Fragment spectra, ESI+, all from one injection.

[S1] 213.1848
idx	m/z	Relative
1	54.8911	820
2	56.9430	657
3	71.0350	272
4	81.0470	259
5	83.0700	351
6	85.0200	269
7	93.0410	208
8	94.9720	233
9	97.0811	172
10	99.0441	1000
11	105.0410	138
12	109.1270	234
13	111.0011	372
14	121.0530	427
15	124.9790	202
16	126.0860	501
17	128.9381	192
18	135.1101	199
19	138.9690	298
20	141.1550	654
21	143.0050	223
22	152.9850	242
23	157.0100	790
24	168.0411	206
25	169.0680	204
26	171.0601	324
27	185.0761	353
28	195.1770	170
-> Best ion formula, uncertain: C13H25O2+. Much of the strong signal is not assigned to this ion. tR 56.3 min.

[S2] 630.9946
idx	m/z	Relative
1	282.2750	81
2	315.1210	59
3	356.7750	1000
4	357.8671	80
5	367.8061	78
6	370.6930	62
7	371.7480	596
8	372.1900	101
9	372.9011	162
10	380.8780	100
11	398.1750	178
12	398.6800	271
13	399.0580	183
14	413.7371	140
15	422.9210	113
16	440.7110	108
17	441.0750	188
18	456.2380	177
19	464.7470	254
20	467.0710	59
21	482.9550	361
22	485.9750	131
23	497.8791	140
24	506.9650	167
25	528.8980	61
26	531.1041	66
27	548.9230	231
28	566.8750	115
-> Likely inorganic or metal-containing ion. Confidence 0.65. tR 56.3 min.

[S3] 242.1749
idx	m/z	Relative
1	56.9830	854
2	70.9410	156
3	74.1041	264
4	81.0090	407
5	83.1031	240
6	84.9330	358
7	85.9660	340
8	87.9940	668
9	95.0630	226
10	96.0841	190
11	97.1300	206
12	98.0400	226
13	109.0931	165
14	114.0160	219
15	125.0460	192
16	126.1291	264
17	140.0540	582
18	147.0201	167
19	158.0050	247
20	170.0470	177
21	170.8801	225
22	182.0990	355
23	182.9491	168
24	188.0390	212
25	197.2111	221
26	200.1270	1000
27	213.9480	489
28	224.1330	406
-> Best ion formula, uncertain: C13H24NO3+. tR 56.3 min.

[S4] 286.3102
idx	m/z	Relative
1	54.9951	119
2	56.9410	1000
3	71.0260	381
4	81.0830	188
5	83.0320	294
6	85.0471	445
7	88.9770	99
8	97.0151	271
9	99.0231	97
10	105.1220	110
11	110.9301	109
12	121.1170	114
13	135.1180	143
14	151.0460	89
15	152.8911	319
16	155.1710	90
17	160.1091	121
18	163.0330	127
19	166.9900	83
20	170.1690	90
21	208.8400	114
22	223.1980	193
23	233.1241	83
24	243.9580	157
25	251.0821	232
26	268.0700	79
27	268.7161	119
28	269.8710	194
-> Best ion formula, uncertain: C18H40NO+. Much of the strong signal is not assigned to this ion. tR 56.3 min.

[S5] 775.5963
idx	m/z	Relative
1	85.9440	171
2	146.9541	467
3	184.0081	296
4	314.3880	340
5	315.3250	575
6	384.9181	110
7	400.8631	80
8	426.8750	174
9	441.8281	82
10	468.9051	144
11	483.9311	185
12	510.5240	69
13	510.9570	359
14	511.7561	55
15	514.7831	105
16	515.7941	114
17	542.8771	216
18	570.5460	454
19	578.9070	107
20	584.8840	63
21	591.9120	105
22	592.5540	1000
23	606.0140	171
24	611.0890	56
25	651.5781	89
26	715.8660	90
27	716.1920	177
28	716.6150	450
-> Probably PC 34:2, C42H80NO8P, as [M+NH4]+. tR 56.3 min.

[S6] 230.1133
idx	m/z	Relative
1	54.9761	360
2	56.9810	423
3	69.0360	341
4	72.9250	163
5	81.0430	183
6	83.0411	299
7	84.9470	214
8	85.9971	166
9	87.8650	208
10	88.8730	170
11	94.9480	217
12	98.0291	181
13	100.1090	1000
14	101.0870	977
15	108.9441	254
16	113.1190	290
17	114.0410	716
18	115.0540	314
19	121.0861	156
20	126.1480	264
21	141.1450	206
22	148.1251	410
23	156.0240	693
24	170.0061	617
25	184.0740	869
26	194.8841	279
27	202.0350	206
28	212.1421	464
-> Formula: undetermined. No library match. tR 56.3 min.

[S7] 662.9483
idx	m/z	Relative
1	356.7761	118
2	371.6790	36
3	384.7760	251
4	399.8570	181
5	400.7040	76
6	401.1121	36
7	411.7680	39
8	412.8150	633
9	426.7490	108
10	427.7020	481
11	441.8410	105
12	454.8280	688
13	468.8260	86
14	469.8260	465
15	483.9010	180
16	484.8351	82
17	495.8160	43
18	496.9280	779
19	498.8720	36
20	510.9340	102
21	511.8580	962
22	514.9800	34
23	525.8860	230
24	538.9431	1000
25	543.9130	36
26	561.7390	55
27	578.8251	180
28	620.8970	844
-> Likely inorganic or metal-containing ion. Confidence 0.65. tR 56.3 min.

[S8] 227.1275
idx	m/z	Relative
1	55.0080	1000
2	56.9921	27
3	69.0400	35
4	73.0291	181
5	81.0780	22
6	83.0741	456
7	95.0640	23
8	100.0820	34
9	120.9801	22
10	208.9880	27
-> Composition C12H19O4+; not identified further. A better scan would help confirm this. Much of the strong signal is not assigned to this ion. tR 56.3 min.

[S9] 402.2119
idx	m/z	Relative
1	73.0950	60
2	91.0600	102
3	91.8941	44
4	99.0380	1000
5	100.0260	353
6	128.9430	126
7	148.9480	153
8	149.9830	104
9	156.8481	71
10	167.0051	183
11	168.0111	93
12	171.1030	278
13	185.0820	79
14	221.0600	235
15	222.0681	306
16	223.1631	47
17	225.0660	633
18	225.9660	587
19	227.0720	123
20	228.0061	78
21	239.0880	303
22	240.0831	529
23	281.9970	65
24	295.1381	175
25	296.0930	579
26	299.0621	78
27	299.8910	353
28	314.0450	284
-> Likely siloxane background ion. A better scan would help confirm this. Confidence 0.93. tR 56.3 min.

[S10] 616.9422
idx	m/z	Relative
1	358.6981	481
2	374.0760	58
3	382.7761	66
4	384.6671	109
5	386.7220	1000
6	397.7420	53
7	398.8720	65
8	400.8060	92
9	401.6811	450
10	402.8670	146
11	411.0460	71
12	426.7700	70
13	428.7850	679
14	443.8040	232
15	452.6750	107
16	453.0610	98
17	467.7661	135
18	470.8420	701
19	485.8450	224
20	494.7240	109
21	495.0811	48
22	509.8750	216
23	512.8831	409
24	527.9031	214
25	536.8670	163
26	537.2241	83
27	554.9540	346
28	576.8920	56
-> Likely inorganic or metal-containing ion. Confidence 0.65. tR 56.3 min.

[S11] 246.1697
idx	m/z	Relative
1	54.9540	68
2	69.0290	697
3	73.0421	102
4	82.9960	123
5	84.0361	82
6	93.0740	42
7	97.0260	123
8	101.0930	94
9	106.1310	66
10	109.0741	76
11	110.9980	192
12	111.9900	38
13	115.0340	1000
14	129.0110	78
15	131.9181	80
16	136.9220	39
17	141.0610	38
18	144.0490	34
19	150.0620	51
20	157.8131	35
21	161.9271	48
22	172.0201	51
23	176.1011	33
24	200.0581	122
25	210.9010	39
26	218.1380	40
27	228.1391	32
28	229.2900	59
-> Best ion formula, uncertain: C12H24NO4+. Much of the strong signal is not assigned to this ion. tR 56.3 min.

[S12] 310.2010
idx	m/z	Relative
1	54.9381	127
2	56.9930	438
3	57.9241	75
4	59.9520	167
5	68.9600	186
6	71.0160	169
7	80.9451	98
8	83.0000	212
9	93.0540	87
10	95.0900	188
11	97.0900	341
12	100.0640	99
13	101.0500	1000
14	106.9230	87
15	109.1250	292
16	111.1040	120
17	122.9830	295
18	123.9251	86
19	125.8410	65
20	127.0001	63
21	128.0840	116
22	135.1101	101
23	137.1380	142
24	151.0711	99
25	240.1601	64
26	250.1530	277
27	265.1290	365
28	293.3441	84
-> Best ion formula, uncertain: C17H28NO4+. Much of the strong signal is not assigned to this ion. tR 56.3 min.

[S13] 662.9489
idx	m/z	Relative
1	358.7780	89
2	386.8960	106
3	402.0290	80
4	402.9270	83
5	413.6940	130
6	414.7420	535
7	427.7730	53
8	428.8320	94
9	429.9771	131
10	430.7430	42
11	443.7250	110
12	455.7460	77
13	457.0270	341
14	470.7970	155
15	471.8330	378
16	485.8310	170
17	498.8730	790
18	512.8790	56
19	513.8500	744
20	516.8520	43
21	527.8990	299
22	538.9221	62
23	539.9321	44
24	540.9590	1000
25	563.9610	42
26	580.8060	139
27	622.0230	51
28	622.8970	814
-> Likely inorganic or metal-containing ion. Confidence 0.65. tR 56.3 min.

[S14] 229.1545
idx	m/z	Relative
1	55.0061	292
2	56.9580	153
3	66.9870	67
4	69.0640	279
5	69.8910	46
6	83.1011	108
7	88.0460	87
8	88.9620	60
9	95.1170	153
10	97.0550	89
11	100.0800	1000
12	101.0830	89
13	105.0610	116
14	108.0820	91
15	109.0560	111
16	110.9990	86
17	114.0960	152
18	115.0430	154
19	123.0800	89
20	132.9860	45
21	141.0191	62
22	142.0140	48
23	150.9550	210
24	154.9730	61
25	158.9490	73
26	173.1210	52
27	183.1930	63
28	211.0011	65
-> Best ion formula, uncertain: C11H21N2O3+. A better scan would help confirm this. tR 56.3 min.

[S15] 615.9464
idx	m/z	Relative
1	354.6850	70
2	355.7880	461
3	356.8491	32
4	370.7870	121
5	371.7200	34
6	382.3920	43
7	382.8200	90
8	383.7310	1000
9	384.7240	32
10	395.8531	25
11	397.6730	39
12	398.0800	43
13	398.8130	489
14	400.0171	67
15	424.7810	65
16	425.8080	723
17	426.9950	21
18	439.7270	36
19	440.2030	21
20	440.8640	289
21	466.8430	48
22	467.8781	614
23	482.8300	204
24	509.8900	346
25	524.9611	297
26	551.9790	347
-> Likely inorganic or metal-containing ion. Confidence 0.65. tR 56.3 min.

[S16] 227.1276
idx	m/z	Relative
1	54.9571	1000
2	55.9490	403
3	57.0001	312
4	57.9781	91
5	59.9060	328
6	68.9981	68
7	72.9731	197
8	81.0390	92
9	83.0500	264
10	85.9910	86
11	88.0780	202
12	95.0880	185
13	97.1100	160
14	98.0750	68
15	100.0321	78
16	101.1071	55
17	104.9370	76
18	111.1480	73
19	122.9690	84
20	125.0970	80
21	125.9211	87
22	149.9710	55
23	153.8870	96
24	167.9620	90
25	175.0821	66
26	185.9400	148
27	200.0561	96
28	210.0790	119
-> Composition C12H19O4+; not identified further. A better scan would help confirm this. Much of the strong signal is not assigned to this ion. tR 56.3 min.

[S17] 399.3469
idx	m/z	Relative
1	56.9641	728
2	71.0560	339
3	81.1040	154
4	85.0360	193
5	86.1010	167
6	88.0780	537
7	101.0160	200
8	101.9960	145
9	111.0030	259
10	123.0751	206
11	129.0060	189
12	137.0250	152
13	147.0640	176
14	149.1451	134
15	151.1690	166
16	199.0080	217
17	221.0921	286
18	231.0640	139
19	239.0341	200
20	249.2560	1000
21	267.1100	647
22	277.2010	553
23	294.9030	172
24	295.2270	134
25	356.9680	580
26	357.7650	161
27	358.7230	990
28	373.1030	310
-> Best ion formula, uncertain: C24H47O4+. Much of the strong signal is not assigned to this ion. tR 56.3 min.

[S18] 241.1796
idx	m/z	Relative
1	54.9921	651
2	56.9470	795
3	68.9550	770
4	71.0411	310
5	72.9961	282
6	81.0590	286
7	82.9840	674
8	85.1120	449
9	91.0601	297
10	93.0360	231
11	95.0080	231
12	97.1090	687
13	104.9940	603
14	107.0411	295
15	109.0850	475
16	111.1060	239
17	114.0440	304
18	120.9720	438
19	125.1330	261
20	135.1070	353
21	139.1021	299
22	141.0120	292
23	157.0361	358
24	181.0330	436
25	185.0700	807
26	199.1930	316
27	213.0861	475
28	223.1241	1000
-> Formula: undetermined. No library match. tR 56.3 min.

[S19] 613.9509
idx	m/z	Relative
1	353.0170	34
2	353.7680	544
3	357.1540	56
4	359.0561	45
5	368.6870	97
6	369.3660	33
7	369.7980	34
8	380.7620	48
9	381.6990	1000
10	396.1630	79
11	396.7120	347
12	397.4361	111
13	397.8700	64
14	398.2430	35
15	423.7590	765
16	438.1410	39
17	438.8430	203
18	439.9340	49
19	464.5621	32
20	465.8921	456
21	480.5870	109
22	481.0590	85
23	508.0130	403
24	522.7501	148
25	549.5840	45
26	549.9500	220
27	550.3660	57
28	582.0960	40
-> Likely inorganic or metal-containing ion. Confidence 0.65. tR 56.3 min.

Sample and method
Sample origin: Homo sapiens
Mass spectrometer: Orbitrap Eclipse
Study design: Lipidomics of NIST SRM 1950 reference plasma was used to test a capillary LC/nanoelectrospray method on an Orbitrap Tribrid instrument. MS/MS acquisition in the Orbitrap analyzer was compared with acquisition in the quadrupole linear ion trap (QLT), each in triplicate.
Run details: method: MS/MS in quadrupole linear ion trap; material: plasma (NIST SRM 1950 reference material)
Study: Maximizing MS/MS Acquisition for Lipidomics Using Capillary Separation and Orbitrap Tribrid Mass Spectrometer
